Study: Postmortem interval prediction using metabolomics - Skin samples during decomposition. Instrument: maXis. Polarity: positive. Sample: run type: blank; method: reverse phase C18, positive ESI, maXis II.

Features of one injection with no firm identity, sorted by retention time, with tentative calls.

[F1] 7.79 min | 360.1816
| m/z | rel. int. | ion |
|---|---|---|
| 105.0333 | 23 | C7H5O+ |
| 110.1046 | 13 |  |
| 163.0745 | 100 | C10H11O2+ (loss of C10H15NO3) |
| 164.0857 | 12 |  |
| 267.2626 | 13 |  |
| 268.2711 | 12 |  |
| 341.3018 | 6 |  |
| 341.7493 | 2 |  |
| 358.3253 | 6 |  |
Call: Best ion formula, uncertain: C20H26NO5+. Estimated probability 0.73.

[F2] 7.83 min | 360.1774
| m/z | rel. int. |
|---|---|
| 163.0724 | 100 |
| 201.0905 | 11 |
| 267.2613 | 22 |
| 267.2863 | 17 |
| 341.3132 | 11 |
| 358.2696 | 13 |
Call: The ion is C20H26NO5+. This scan alone may not settle the call. Some main peaks are unassigned, so the spectrum may be mixed.

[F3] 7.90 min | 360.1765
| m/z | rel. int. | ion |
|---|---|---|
| 105.0306 | 19 |  |
| 163.0499 | 23 |  |
| 163.0751 | 100 | C10H11O2+ (loss of C10H15NO3) |
| 164.0778 | 12 |  |
| 167.1776 | 9 |  |
| 267.2687 | 6 |  |
| 344.1682 | 5 |  |
Call: Likely Di(propylene glycol) dibenzoate, CC(COCC(C)OC(=O)c1ccccc1)OC(=O)c1ccccc1 or a close isomer (C20H22O5, [M+NH4]+). Class: Benzene and substituted derivatives. This scan alone may not settle the call. Estimated probability 0.79.
Possible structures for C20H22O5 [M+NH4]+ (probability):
  Di(propylene glycol) dibenzoate, CC(COCC(C)OC(=O)c1ccccc1)OC(=O)c1ccccc1 (46%)
  2-(2-benzoyloxypropoxy)propyl benzoate, CC(COC(=O)c1ccccc1)OCC(C)OC(=O)c1ccccc1 (19%)
  2-(1-benzoyloxypropan-2-yloxy)propyl benzoate, CC(COC(=O)c1ccccc1)OC(C)COC(=O)c1ccccc1 (9%)
  3-(3-benzoyloxypropoxy)propyl benzoate, O=C(OCCCOCCCOC(=O)c1ccccc1)c1ccccc1 (8%)
  something else (18%)

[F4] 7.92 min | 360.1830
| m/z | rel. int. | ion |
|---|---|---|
| 163.0514 | 19 |  |
| 163.0764 | 100 | C10H11O2+ (loss of C10H15NO3) |
| 164.0638 | 8 |  |
| 164.0803 | 14 |  |
| 207.0521 | 10 |  |
| 221.1134 | 9 |  |
| 233.0595 | 3 |  |
| 271.2083 | 6 |  |
| 301.1371 | 5 |  |
| 358.1586 | 9 |  |
Call: The ion is C20H26NO5+. This scan alone may not settle the call. Estimated probability 0.95.

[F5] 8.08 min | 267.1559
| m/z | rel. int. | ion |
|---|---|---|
| 105.0297 | 17 | C5H6NaO+ (loss of C8H18O3) |
| 113.0589 | 5 |  |
| 265.2130 | 8 |  |
| 267.1544 | 100 | C13H24NaO4+ (precursor) |
Call: Tentatively Brassylic acid, O=C(O)CCCCCCCCCCCC(=O)O or a related isomer (C13H24O4, [M+Na]+). This scan alone may not settle the call. Estimated probability 0.51.
Possible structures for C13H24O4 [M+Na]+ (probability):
  Brassylic acid, O=C(O)CCCCCCCCCCCC(=O)O (36%)
  7-Megastigmene-3,5,6,9-tetraol, CC(O)C=CC1(O)C(C)(C)CC(O)CC1(C)O (3%)
  something else (61%)

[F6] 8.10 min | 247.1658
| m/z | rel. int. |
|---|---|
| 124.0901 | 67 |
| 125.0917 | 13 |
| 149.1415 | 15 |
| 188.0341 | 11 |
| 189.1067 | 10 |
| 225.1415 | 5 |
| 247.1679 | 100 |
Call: The ion is C12H19N6+. This scan alone may not settle the call.

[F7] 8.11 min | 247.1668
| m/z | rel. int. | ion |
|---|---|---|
| 107.0605 | 15 | C6H7N2+ (loss of C6H12N4) |
| 124.0867 | 100 | C6H10N3+ (loss of C6H9N3) |
| 125.0874 | 11 |  |
| 127.9732 | 6 |  |
| 165.1171 | 17 |  |
| 189.1294 | 17 |  |
| 206.1417 | 13 | C10H16N5+ (loss of C2H3N) |
| 247.1656 | 76 | C12H19N6+ (precursor) |
Call: Best ion formula, uncertain: C12H19N6+. Estimated probability 0.74.

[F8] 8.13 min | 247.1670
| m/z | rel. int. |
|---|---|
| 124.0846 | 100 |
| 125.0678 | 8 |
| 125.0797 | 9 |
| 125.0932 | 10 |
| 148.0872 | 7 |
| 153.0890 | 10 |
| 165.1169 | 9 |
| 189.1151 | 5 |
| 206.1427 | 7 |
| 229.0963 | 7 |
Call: The ion is C12H19N6+. This scan alone may not settle the call. Some main peaks are unassigned, so the spectrum may be mixed.

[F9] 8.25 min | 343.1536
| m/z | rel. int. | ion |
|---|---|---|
| 105.0316 | 19 |  |
| 130.8639 | 3 |  |
| 163.0157 | 6 |  |
| 163.0745 | 100 | C10H11O2+ (loss of C10H12O3) |
| 164.0715 | 15 |  |
| 265.2524 | 4 |  |
| 266.2606 | 3 |  |
| 325.9889 | 4 |  |
| 341.1718 | 5 |  |
| 341.2505 | 2 |  |
Call: [M+H]+ of C20H22O5; best candidate, uncertain: Di(propylene glycol) dibenzoate, CC(COCC(C)OC(=O)c1ccccc1)OC(=O)c1ccccc1. This scan alone may not settle the call. Estimated probability 0.61.
Possible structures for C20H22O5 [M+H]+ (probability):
  Di(propylene glycol) dibenzoate, CC(COCC(C)OC(=O)c1ccccc1)OC(=O)c1ccccc1 (61%)
  2-(2-benzoyloxypropoxy)propyl benzoate, CC(COC(=O)c1ccccc1)OCC(C)OC(=O)c1ccccc1 (4%)
  something else (35%)

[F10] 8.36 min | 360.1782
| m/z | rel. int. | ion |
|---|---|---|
| 105.0363 | 16 |  |
| 163.0448 | 15 |  |
| 163.0765 | 100 | C10H11O2+ (loss of C10H15NO3) |
| 164.0722 | 10 | C9H10NO2+ (loss of C11H16O3) |
| 324.8029 | 10 |  |
Call: Best ion formula, uncertain: C20H26NO5+. Estimated probability 0.51.

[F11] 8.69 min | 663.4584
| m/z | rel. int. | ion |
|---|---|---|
| 327.0766 | 29 | C18H16O4P+ |
| 383.1399 | 51 | C22H24O4P+ |
| 439.2005 | 71 | C26H32O4P+ |
| 495.2683 | 89 | C30H40O4P+ (loss of C12H24) |
| 496.2606 | 23 |  |
| 551.3385 | 54 |  |
| 552.3381 | 31 |  |
| 607.3825 | 55 |  |
| 608.4077 | 30 |  |
| 663.4571 | 100 | C42H64O4P+ (precursor) |
Call: The ion is C42H64O4P+. This scan alone may not settle the call. Estimated probability 0.94.
Possible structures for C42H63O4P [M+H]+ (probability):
  Tris(2,4-di-tert-butylphenyl)phosphate, CC(C)(C)c1ccc(OP(=O)(Oc2ccc(C(C)(C)C)cc2C(C)(C)C)Oc2ccc(C(C)(C)C)cc2C(C)(C)C)c(C(C)(C)C)c1 (15%)
  tris(2,6-ditert-butylphenyl) phosphate, CC(C)(C)c1cccc(C(C)(C)C)c1OP(=O)(Oc1c(C(C)(C)C)cccc1C(C)(C)C)Oc1c(C(C)(C)C)cccc1C(C)(C)C (4%)
  tris(2,5-ditert-butylphenyl) phosphate, CC(C)(C)c1ccc(C(C)(C)C)c(OP(=O)(Oc2cc(C(C)(C)C)ccc2C(C)(C)C)Oc2cc(C(C)(C)C)ccc2C(C)(C)C)c1 (3%)
  something else (78%)

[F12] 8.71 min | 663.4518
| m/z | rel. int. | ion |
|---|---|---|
| 327.0762 | 30 | C18H16O4P+ |
| 337.0999 | 10 |  |
| 383.1349 | 36 |  |
| 384.1462 | 16 |  |
| 439.2038 | 46 | C26H32O4P+ |
| 495.2611 | 75 | C30H40O4P+ (loss of C12H24) |
| 496.2706 | 24 |  |
| 551.3209 | 31 |  |
| 607.3945 | 29 | C38H56O4P+ (loss of C4H8) |
| 663.4550 | 100 | C42H64O4P+ (precursor) |
Call: [M+H]+ of C42H63O4P, probably Tris(2,4-di-tert-butylphenyl)phosphate, CC(C)(C)c1ccc(OP(=O)(Oc2ccc(C(C)(C)C)cc2C(C)(C)C)Oc2ccc(C(C)(C)C)cc2C(C)(C)C)c(C(C)(C)C)c1. Class: Organic phosphoric acids and derivatives. Estimated probability 0.81.
Possible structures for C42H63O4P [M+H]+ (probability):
  Tris(2,4-di-tert-butylphenyl)phosphate, CC(C)(C)c1ccc(OP(=O)(Oc2ccc(C(C)(C)C)cc2C(C)(C)C)Oc2ccc(C(C)(C)C)cc2C(C)(C)C)c(C(C)(C)C)c1 (81%)
  something else (19%)

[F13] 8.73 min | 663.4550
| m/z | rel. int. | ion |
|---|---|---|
| 327.0528 | 13 |  |
| 327.0781 | 24 |  |
| 383.1456 | 35 |  |
| 439.2081 | 27 | C26H32O4P+ |
| 495.2681 | 52 | C30H40O4P+ (loss of C12H24) |
| 496.2632 | 14 |  |
| 551.3267 | 32 | C34H48O4P+ (loss of C8H16) |
| 552.3369 | 25 |  |
| 607.3913 | 27 | C38H56O4P+ (loss of C4H8) |
| 663.4530 | 100 | C42H64O4P+ (precursor) |
Call: C42H64O4P+; most likely C42H63O4P as [M+H]+. No structure assigned. Class: Organic phosphoric acids and derivatives. Estimated probability 0.86.
Possible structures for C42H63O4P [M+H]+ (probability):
  Tris(2,4-di-tert-butylphenyl)phosphate, CC(C)(C)c1ccc(OP(=O)(Oc2ccc(C(C)(C)C)cc2C(C)(C)C)Oc2ccc(C(C)(C)C)cc2C(C)(C)C)c(C(C)(C)C)c1 (43%)
  tris(2,6-ditert-butylphenyl) phosphate, CC(C)(C)c1cccc(C(C)(C)C)c1OP(=O)(Oc1c(C(C)(C)C)cccc1C(C)(C)C)Oc1c(C(C)(C)C)cccc1C(C)(C)C (4%)
  something else (53%)

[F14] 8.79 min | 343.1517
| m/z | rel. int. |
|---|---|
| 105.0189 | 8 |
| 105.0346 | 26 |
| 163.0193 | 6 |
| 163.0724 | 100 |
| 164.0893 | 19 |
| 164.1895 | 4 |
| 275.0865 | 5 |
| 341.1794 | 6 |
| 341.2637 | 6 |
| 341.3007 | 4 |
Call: The ion is C20H23O5+. This scan alone may not settle the call. Some main peaks are unassigned, so the spectrum may be mixed.

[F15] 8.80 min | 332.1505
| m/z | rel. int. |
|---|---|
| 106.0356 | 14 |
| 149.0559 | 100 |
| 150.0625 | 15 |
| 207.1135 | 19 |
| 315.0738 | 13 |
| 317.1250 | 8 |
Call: The ion is C18H22NO5+. This scan alone may not settle the call. Some main peaks are unassigned, so the spectrum may be mixed.

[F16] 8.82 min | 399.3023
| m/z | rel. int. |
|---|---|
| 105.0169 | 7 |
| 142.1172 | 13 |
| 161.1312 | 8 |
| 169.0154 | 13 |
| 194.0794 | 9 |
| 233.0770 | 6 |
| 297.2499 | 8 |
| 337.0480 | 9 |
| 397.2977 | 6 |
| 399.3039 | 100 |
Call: Best ion formula, uncertain: C28H40Na+. This ion alone may not settle the call.

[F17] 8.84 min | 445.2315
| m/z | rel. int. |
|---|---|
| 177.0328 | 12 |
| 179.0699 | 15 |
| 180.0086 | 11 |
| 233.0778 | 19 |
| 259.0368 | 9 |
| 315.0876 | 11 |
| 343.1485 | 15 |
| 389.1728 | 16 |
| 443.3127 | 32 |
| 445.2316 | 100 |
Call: Best ion formula, uncertain: C20H39NaO7P+. This ion alone may not settle the call.

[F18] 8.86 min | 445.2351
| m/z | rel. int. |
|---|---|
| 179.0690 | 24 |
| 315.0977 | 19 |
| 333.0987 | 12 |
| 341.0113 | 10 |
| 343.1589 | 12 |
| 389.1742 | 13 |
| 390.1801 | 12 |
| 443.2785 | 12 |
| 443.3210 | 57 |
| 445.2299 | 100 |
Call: Best ion formula, uncertain: C20H39NaO7P+. This spectrum alone may not be enough to confirm it.

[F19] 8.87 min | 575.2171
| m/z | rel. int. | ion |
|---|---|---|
| 233.0761 | 11 | C11H14NaO4+ |
| 261.1124 | 97 |  |
| 262.1191 | 11 |  |
| 337.1056 | 92 |  |
| 365.0337 | 13 |  |
| 365.1247 | 100 |  |
| 366.1270 | 29 |  |
| 414.3801 | 13 |  |
| 429.2936 | 15 |  |
| 559.4581 | 17 |  |
Call: C31H36NaO9+; most likely C31H36O9 as [M+Na]+. No structure assigned. This scan alone may not settle the call. Estimated probability 0.73.

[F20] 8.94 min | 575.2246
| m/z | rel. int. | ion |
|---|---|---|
| 244.1702 | 8 |  |
| 261.0443 | 9 |  |
| 261.1093 | 67 | C13H18NaO4+ |
| 290.0558 | 9 |  |
| 337.0212 | 11 |  |
| 337.1069 | 100 |  |
| 338.1110 | 21 |  |
| 365.1355 | 51 |  |
| 366.1422 | 14 |  |
| 367.1360 | 10 |  |
Call: C31H36NaO9+; most likely C31H36O9 as [M+Na]+. No structure assigned. Estimated probability 0.75.

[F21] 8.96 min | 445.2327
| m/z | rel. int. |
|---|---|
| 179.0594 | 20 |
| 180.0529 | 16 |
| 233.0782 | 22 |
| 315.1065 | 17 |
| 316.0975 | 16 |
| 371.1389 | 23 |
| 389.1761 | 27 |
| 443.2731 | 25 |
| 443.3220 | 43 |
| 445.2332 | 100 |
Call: Best ion formula, uncertain: C20H39NaO7P+. This scan alone may not settle the call.

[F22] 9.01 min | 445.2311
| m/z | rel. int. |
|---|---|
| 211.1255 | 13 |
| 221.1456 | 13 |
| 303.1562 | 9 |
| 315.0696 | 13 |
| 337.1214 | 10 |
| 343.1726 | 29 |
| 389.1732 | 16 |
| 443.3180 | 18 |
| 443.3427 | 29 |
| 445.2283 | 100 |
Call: Best ion formula, uncertain: C20H39NaO7P+. This scan alone may not settle the call.

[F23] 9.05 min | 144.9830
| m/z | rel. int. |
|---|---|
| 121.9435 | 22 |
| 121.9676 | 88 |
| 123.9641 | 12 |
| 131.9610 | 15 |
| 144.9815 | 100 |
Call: The ion is C5H2N2NaS+. This scan alone may not settle the call. Some main peaks are unassigned, so the spectrum may be mixed.

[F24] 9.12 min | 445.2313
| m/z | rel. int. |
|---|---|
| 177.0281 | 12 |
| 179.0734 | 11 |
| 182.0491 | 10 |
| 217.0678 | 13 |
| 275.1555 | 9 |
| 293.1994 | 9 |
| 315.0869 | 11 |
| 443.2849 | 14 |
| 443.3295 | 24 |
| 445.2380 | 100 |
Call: Best ion formula, uncertain: C20H39NaO7P+. This scan alone may not settle the call.

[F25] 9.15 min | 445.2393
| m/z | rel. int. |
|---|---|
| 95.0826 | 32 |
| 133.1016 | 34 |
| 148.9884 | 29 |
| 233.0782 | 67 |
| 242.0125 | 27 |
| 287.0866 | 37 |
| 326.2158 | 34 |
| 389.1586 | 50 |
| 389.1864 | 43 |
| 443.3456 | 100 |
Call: By mass alone: 133.1016 C10H13+.

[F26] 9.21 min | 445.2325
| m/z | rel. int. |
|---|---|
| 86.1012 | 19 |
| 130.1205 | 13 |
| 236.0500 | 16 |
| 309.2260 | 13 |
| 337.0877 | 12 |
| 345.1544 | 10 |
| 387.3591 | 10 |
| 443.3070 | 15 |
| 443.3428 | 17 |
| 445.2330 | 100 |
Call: Best ion formula, uncertain: C20H39NaO7P+. This scan alone may not settle the call.

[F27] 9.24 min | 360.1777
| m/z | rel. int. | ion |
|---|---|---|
| 163.0444 | 18 |  |
| 163.0757 | 100 | C10H11O2+ (loss of C10H15NO3) |
| 164.0802 | 9 |  |
| 190.8932 | 3 |  |
| 209.7738 | 2 |  |
| 343.1627 | 5 |  |
| 345.1584 | 6 |  |
Call: Tentatively Di(propylene glycol) dibenzoate, CC(COCC(C)OC(=O)c1ccccc1)OC(=O)c1ccccc1 or a related isomer (C20H22O5, [M+NH4]+). This scan alone may not settle the call. Estimated probability 0.60.
Possible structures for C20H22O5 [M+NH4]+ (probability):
  Di(propylene glycol) dibenzoate, CC(COCC(C)OC(=O)c1ccccc1)OC(=O)c1ccccc1 (26%)
  2-(2-benzoyloxypropoxy)propyl benzoate, CC(COC(=O)c1ccccc1)OCC(C)OC(=O)c1ccccc1 (9%)
  2-(1-benzoyloxypropan-2-yloxy)propyl benzoate, CC(COC(=O)c1ccccc1)OC(C)COC(=O)c1ccccc1 (8%)
  3-(3-benzoyloxypropoxy)propyl benzoate, O=C(OCCCOCCCOC(=O)c1ccccc1)c1ccccc1 (6%)
  something else (51%)

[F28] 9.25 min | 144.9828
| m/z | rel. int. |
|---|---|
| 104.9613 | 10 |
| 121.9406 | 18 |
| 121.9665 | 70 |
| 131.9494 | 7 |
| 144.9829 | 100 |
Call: Best ion formula, uncertain: C5H2N2NaS+. This scan alone may not settle the call.

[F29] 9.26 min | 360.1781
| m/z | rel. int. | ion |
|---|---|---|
| 105.0361 | 19 |  |
| 163.0296 | 8 |  |
| 163.0754 | 100 | C10H11O2+ (loss of C10H15NO3) |
| 164.0725 | 8 | C9H10NO2+ (loss of C11H16O3) |
| 266.8671 | 7 |  |
| 300.1471 | 8 |  |
| 323.2313 | 8 |  |
| 358.0832 | 7 |  |
Call: Likely Di(propylene glycol) dibenzoate, CC(COCC(C)OC(=O)c1ccccc1)OC(=O)c1ccccc1 or a close isomer (C20H22O5, [M+NH4]+). Class: Benzene and substituted derivatives. This scan alone may not settle the call. Estimated probability 0.79.
Possible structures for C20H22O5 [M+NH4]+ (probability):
  Di(propylene glycol) dibenzoate, CC(COCC(C)OC(=O)c1ccccc1)OC(=O)c1ccccc1 (46%)
  2-(2-benzoyloxypropoxy)propyl benzoate, CC(COC(=O)c1ccccc1)OCC(C)OC(=O)c1ccccc1 (19%)
  2-(1-benzoyloxypropan-2-yloxy)propyl benzoate, CC(COC(=O)c1ccccc1)OC(C)COC(=O)c1ccccc1 (9%)
  3-(3-benzoyloxypropoxy)propyl benzoate, O=C(OCCCOCCCOC(=O)c1ccccc1)c1ccccc1 (8%)
  something else (18%)

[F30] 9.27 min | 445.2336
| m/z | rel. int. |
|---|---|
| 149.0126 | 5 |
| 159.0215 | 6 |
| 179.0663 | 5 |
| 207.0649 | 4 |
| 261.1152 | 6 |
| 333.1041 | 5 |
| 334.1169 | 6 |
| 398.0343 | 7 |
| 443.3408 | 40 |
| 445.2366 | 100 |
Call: Best ion formula, uncertain: C20H39NaO7P+. This scan alone may not settle the call.
